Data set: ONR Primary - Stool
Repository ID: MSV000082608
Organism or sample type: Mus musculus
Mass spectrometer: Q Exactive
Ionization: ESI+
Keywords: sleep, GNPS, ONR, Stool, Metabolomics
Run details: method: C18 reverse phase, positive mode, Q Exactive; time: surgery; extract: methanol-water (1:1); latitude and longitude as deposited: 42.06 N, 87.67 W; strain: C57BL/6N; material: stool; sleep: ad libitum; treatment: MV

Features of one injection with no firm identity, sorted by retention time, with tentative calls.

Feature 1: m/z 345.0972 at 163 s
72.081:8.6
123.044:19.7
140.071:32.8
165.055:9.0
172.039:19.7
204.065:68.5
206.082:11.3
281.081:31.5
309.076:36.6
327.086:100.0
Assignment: Candidate ion formulas, none certain: C16H19ClN2NaO3+ 0.17. Neutral losses: H2O to 327.086, 2 H2O to 309.076, CH2O2 + H2O to 281.081. Small ions: 140.071 C7H10NO2+, 123.044 C7H7O2+, 72.081 C4H10N+.

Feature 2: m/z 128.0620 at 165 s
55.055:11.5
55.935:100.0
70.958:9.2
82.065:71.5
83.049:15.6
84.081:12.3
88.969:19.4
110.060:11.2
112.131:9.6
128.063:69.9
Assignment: Reads as inorganic or metal-containing ion. This scan alone may not settle the call. Estimated probability 0.77.

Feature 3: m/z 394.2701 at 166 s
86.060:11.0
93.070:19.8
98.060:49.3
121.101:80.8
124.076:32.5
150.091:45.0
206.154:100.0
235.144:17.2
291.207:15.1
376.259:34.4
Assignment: Best ion formula, uncertain: C21H36N3O4+. Estimated probability 0.80.
Peak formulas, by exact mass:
- 86.060 = C4H8NO+
- 93.070 = C7H9+
- 98.060 = C5H8NO+
- 121.101 = C9H13+
- 124.076 = C7H10NO+
- 150.091 = C9H12NO+
- 206.154 = C13H20NO+
- 235.144 = C13H19N2O2+
- 291.207 = C17H27N2O2+
- 376.259 = C21H34N3O3+ loss of H2O

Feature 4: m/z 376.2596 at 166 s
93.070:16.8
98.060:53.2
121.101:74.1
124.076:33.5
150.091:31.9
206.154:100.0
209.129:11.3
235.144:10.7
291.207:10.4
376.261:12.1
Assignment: Best ion formula, uncertain: C21H34N3O3+. This ion alone may not settle the call. Estimated probability 0.77.
Peak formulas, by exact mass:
- 93.070 = C7H9+
- 98.060 = C5H8NO+
- 121.101 = C9H13+
- 124.076 = C7H10NO+
- 150.091 = C9H12NO+
- 206.154 = C13H20NO+
- 209.129 = C11H17N2O2+
- 235.144 = C13H19N2O2+
- 291.207 = C17H27N2O2+ loss of C4H7NO
- 376.261 = C21H34N3O3+ (precursor)

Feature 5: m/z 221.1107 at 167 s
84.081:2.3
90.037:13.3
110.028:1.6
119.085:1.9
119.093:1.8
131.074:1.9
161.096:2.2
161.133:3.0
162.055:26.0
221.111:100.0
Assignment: Ion formula C12H17N2S+; adduct and structure open.

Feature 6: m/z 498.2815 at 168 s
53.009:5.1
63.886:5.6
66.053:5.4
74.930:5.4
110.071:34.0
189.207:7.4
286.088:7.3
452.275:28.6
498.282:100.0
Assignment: Best ion formula, uncertain: C24H40N3O8+. This scan alone may not settle the call. Estimated probability 0.75.
Peak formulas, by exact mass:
- 110.071 = C5H8N3+
- 452.275 = C23H38N3O6+ loss of CH2O2
- 498.282 = C24H40N3O8+ (precursor)

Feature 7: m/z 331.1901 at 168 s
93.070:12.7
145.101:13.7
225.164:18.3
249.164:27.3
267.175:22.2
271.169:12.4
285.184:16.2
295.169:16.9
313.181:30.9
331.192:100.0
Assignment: Neutral losses: H2O to 313.181, 2 H2O to 295.169, CH2O2 to 285.184, CH2O2 + H2O to 267.175. Small ions: 145.101 C11H13+, 93.070 C7H9+.

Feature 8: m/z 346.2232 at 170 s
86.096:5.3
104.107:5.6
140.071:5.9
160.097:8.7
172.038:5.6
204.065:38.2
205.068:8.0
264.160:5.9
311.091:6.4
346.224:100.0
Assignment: Best ion formula, uncertain: C17H32NO6+. This scan alone may not settle the call.

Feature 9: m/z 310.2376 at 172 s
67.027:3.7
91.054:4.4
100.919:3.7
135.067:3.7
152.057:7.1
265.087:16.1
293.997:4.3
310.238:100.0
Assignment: Ion formula C18H32NO3+; adduct and structure open. This scan alone may not settle the call.

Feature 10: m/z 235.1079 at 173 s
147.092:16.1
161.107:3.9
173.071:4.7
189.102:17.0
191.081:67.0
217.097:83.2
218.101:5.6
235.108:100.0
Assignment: Tentatively 4-(2-hydroxyethyl)-6,7-dimethyl-1H-quinoxaline-2,3-dione, Cc1cc2[nH]c(=O)c(=O)n(CCO)c2cc1C (C12H14N2O3, [M+H]+). Estimated probability 0.56.
Chance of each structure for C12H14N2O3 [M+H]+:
- 4-(2-hydroxyethyl)-6,7-dimethyl-1H-quinoxaline-2,3-dione, Cc1cc2[nH]c(=O)c(=O)n(CCO)c2cc1C: 56%
- not listed: 44%
Peak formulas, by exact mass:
- 147.092 = C9H11N2+ loss of C3H4O3
- 161.107 = C10H13N2+ loss of C2H2O3
- 173.071 = C10H9N2O+ loss of C2H6O2
- 189.102 = C11H13N2O+ loss of CH2O2
- 191.081 = C10H11N2O2+ loss of C2H4O
- 217.097 = C12H13N2O2+ loss of H2O
- 235.108 = C12H15N2O3+ (precursor)

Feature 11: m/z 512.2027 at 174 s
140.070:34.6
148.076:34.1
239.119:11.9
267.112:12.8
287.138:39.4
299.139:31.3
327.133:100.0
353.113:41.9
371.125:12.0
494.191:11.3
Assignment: Best ion formula, uncertain: C26H30N3O8+. Estimated probability 0.75.
Peak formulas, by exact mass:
- 140.070 = C7H10NO2+
- 148.076 = C9H10NO+
- 239.119 = C15H15N2O+
- 267.112 = C16H15N2O2+
- 287.138 = C16H19N2O3+
- 299.139 = C17H19N2O3+
- 327.133 = C18H19N2O4+
- 353.113 = C19H17N2O5+
- 371.125 = C19H19N2O6+
- 494.191 = C26H28N3O7+ loss of H2O

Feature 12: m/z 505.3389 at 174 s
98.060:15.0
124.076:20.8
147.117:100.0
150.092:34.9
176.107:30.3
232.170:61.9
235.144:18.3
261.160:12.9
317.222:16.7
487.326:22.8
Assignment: Candidate ion formulas, none certain: C27H45N4O5+ 0.37. Small ions: 150.092 C9H12NO+, 147.117 C11H15+, 124.076 C7H10NO+, 98.060 C5H8NO+.

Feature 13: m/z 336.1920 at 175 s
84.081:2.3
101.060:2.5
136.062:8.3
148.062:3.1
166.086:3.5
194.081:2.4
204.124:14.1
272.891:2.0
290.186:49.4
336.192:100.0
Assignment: Likely formula C17H25N3O4 ([M+H]+, ion C17H26N3O4+). This scan alone may not settle the call. Estimated probability 0.77.
Chance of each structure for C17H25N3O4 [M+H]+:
- Ile-Gly-Phe, CCC(C)C(N)C(=O)NCC(=O)NC(Cc1ccccc1)C(=O)O: 42%
- Leu-Gly-Phe, CC(C)CC(N)C(=O)NCC(=O)NC(Cc1ccccc1)C(=O)O: 11%
- not listed: 47%
Peak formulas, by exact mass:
- 84.081 = C5H10N+
- 101.060 = C5H9O2+
- 166.086 = C9H12NO2+
- 194.081 = C10H12NO3+
- 290.186 = C16H24N3O2+ loss of CH2O2
- 336.192 = C17H26N3O4+ (precursor)

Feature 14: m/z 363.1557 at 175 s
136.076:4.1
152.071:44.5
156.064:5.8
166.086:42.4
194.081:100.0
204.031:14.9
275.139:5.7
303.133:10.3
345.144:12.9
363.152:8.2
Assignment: Best ion formula, uncertain: C18H23N2O6+. Estimated probability 0.50.
Peak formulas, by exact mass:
- 136.076 = C8H10NO+
- 152.071 = C8H10NO2+
- 166.086 = C9H12NO2+
- 194.081 = C10H12NO3+
- 275.139 = C15H19N2O3+ loss of C3H4O3
- 303.133 = C16H19N2O4+ loss of C2H4O2
- 345.144 = C18H21N2O5+ loss of H2O
- 363.152 = C18H23N2O6+ (precursor)

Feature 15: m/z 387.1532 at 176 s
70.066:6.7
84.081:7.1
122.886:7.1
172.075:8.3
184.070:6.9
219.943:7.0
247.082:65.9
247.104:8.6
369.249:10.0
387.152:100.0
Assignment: Small ions: 84.081 C5H10N+, 70.066 C4H8N+.

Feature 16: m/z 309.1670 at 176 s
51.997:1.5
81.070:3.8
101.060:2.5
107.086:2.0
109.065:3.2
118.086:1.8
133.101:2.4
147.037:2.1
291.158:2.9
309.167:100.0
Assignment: Likely formula C15H26O5 ([M+Na]+, ion C15H26NaO5+). This scan alone may not settle the call. Estimated probability 0.80.
Peak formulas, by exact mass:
- 81.070 = C6H9+
- 101.060 = C5H9O2+
- 107.086 = C8H11+
- 109.065 = C7H9O+
- 133.101 = C10H13+
- 291.158 = C15H24NaO4+ loss of H2O
- 309.167 = C15H26NaO5+ (precursor)

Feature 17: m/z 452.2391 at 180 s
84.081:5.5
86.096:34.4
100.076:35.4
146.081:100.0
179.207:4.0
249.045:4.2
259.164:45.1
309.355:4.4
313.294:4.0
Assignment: Likely formula C22H33N3O7 ([M+H]+, ion C22H34N3O7+). Estimated probability 0.89.
Peak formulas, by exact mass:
- 84.081 = C5H10N+
- 86.096 = C5H12N+
- 100.076 = C5H10NO+
- 146.081 = C6H12NO3+
- 259.164 = C12H23N2O4+

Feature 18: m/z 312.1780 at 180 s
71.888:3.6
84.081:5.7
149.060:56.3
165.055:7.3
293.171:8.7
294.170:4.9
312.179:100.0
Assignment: Best ion formula, uncertain: C14H27NNaO5+. This ion alone may not settle the call. Estimated probability 0.79.
Peak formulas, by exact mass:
- 84.081 = C5H10N+
- 149.060 = C9H9O2+
- 165.055 = C9H9O3+
- 312.179 = C14H27NNaO5+ (precursor)

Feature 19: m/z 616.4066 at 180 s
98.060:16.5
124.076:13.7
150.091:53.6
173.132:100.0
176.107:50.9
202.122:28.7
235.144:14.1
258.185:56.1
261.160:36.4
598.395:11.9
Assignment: Neutral losses: H2O to 598.395. Small ions: 173.132 C13H17+, 150.091 C9H12NO+, 124.076 C7H10NO+, 98.060 C5H8NO+.

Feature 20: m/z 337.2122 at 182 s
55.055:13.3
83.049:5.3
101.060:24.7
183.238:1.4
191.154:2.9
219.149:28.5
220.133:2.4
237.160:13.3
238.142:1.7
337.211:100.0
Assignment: Best ion formula, uncertain: C18H29N2O4+. This scan alone may not settle the call. Estimated probability 0.72.
Peak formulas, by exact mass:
- 55.055 = C4H7+
- 83.049 = C5H7O+
- 101.060 = C5H9O2+
- 191.154 = C12H19N2+
- 219.149 = C13H19N2O+
- 220.133 = C13H18NO2+
- 237.160 = C13H21N2O2+
- 337.211 = C18H29N2O4+ (precursor)

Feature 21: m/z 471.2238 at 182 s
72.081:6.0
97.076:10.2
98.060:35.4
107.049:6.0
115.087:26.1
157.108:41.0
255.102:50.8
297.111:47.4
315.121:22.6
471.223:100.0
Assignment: Candidate ion formulas, none certain: C24H31N4O6+ 0.18. Small ions: 157.108 C6H13N4O+, 115.087 C5H11N2O+, 107.049 C7H7O+, 98.060 C5H8NO+, 97.076 C5H9N2+, 72.081 C4H10N+.

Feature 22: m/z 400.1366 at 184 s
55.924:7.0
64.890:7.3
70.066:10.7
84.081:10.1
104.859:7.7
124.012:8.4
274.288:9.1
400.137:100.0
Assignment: Best ion formula, uncertain: C21H22NO7+. This scan alone may not settle the call.

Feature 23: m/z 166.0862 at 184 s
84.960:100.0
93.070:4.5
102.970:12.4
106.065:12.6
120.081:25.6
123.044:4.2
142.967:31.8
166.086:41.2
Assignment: Ion formula C9H12NO2+; adduct and structure open. Some main peaks are unassigned, so the spectrum may be mixed.

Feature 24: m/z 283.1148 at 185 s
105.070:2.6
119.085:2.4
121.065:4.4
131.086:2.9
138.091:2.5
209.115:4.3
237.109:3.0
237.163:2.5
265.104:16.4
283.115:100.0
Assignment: Likely formula C12H20O6 ([M+Na]+, ion C12H20NaO6+). Estimated probability 0.87.
Peak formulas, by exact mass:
- 105.070 = C8H9+
- 119.085 = C9H11+
- 121.065 = C8H9O+
- 131.086 = C10H11+
- 209.115 = C10H18NaO3+ loss of C2H2O3
- 237.109 = C11H18NaO4+ loss of CH2O2
- 265.104 = C12H18NaO5+ loss of H2O
- 283.115 = C12H20NaO6+ (precursor)

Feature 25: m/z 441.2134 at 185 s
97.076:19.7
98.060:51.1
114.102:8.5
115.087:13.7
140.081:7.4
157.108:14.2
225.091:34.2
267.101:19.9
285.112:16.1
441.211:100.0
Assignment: Likely formula C23H28N4O5 ([M+H]+, ion C23H29N4O5+). Estimated probability 0.75.
Chance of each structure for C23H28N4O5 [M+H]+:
- N=C(N)NCCCCNC(=O)C1c2cc(CCC(=O)O)ccc2OC1c1ccc(O)cc1 (in silico): 13%
- N=C(N)NCCCCNC(=O)C1C(c2ccc(O)cc2)C(C(=O)O)C1c1ccc(O)cc1 (in silico): 3%
- not listed: 84%
Peak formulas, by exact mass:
- 97.076 = C5H9N2+
- 98.060 = C5H8NO+
- 114.102 = C5H12N3+
- 115.087 = C5H11N2O+
- 140.081 = C6H10N3O+
- 157.108 = C6H13N4O+
- 225.091 = C15H13O2+
- 267.101 = C17H15O3+
- 285.112 = C17H17O4+
- 441.211 = C23H29N4O5+ (precursor)

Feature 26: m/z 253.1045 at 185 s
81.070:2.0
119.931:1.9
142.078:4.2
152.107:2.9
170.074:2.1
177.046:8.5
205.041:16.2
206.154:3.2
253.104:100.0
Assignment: Best ion formula, uncertain: C11H18NaO5+. This ion alone may not settle the call.

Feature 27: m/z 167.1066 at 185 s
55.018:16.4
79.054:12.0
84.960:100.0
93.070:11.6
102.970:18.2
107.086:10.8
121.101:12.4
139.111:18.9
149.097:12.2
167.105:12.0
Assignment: Ion formula C10H15O2+; adduct and structure open.

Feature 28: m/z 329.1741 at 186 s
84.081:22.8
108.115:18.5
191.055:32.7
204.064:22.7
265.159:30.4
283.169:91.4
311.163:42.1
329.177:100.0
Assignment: Neutral losses: H2O to 311.163, CH2O2 to 283.169, CH2O2 + H2O to 265.159. Small ions: 84.081 C5H10N+. Possible markers: 84.081 (lysine or pipecolate immonium).

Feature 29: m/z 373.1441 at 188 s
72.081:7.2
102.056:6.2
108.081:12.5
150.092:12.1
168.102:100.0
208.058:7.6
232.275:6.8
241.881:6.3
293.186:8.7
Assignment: Candidate ion formulas, none certain: C12H25N2O11+ 0.12. Small ions: 150.092 C9H12NO+, 108.081 C7H10N+, 72.081 C4H10N+.

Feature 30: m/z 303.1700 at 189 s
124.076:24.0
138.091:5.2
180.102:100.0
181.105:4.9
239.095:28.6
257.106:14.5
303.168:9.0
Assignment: Best ion formula, uncertain: C17H23N2O3+. Estimated probability 0.53.
Peak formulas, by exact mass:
- 124.076 = C7H10NO+
- 138.091 = C8H12NO+
- 180.102 = C10H14NO2+
- 257.106 = C15H15NO3+•
- 303.168 = C17H23N2O3+ (precursor)

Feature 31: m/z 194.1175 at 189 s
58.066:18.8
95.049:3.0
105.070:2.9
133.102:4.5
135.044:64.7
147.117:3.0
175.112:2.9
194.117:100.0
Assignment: Tentatively (4-carboxyphenyl)methyl-trimethylazanium, C[N+](C)(C)Cc1ccc(C(=O)O)cc1 or a related isomer (C11H16NO2, [M]+). Estimated probability 0.52.
Chance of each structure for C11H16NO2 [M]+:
- (4-carboxyphenyl)methyl-trimethylazanium, C[N+](C)(C)Cc1ccc(C(=O)O)cc1: 48%
- (3-carboxyphenyl)methyl-trimethylazanium, C[N+](C)(C)Cc1cccc(C(=O)O)c1: 6%
- not listed: 46%
Peak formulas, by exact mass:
- 58.066 = C3H8N+
- 95.049 = C6H7O+ loss of C5H9NO
- 105.070 = C8H9+ loss of C3H7NO2
- 133.102 = C10H13+ loss of CH3NO2
- 135.044 = C8H7O2+ loss of C3H9N
- 194.117 = C11H16NO2+ (precursor)

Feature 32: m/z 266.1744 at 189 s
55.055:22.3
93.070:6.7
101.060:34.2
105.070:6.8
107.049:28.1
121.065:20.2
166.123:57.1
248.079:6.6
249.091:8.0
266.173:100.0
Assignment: Candidate ion formulas, none certain: C15H24NO3+ 0.73. Assuming C15H24NO3+: fragments: 166.123 C10H16NO+, 121.065 C8H9O+, 107.049 C7H7O+, 105.070 C8H9+, 101.060 C5H9O2+, 93.070 C7H9+, 55.055 C4H7+.

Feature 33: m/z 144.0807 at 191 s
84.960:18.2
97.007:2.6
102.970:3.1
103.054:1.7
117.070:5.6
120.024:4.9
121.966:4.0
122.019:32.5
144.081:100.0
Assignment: Ion formula C10H10N+; adduct and structure open. This ion alone may not settle the call.

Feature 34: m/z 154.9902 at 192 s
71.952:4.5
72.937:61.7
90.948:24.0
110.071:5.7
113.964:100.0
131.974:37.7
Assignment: Reads as inorganic or metal-containing ion. Estimated probability 0.80.
